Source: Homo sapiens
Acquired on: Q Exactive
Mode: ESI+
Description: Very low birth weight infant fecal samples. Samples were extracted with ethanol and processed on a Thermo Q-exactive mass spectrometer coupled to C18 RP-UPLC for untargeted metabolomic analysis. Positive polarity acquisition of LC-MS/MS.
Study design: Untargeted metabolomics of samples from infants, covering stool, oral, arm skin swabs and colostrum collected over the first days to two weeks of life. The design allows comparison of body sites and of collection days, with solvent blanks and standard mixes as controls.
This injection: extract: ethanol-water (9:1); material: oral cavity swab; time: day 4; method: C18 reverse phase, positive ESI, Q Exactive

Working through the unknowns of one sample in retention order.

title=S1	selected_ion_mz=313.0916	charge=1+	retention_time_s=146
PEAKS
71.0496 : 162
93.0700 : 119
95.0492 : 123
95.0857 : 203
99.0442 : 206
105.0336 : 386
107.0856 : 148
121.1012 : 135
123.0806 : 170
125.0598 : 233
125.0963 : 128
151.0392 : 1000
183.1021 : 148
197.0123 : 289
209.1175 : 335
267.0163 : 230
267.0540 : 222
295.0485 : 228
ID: Tentative composition C14H17O8+. (p = 0.59).
Fragment ions: 183.1021 C10H15O3+ | 151.0392 C8H7O3+ | 125.0963 C8H13O+ | 125.0598 C7H9O2+ | 123.0806 C8H11O+ | 121.1012 C9H13+ | 107.0856 C8H11+ | 105.0336 C7H5O+ | 99.0442 C5H7O2+ | 95.0857 C7H11+ | 95.0492 C6H7O+ | 93.0700 C7H9+ | 71.0496 C4H7O+

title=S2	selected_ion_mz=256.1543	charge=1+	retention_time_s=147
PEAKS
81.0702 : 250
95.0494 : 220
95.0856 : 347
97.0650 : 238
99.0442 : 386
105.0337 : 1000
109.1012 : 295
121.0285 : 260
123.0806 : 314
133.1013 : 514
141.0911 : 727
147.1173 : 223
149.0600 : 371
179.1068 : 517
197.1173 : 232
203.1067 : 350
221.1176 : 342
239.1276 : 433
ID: Ion C13H22NO4+, likely [M+NH4]+ of C13H18O4; structure open. (p = 0.88).
Fragment ions: 239.1276 C13H19O4+ | 221.1176 C13H17O3+ | 203.1067 C13H15O2+ | 197.1173 C11H17O3+ | 179.1068 C11H15O2+ | 147.1173 C11H15+ | 141.0911 C8H13O2+ | 133.1013 C10H13+ | 123.0806 C8H11O+ | 121.0285 C7H5O2+ | 109.1012 C8H13+ | 105.0337 C7H5O+ | 99.0442 C5H7O2+ | 97.0650 C6H9O+ | 95.0856 C7H11+ | 95.0494 C6H7O+ | 81.0702 C6H9+

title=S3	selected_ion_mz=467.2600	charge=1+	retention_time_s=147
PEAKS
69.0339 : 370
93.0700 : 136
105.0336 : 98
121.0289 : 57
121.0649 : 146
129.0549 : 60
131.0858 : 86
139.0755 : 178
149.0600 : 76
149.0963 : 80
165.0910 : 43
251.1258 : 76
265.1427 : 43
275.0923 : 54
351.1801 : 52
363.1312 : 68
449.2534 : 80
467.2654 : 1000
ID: Ion C23H40NaO8+, likely [M+Na]+ of C23H40O8; structure open. A better scan would help confirm this. (p = 0.85).
Fragment ions: 467.2654 C23H40NaO8+ precursor | 449.2534 C23H38NaO7+ | 351.1801 C17H28NaO6+ | 251.1258 C12H20NaO4+ | 165.0910 C10H13O2+ | 149.0963 C10H13O+ | 149.0600 C9H9O2+ | 139.0755 C8H11O2+ | 131.0858 C10H11+ | 129.0549 C6H9O3+ | 121.0649 C8H9O+ | 121.0289 C7H5O2+ | 105.0336 C7H5O+ | 93.0700 C7H9+ | 69.0339 C4H5O+
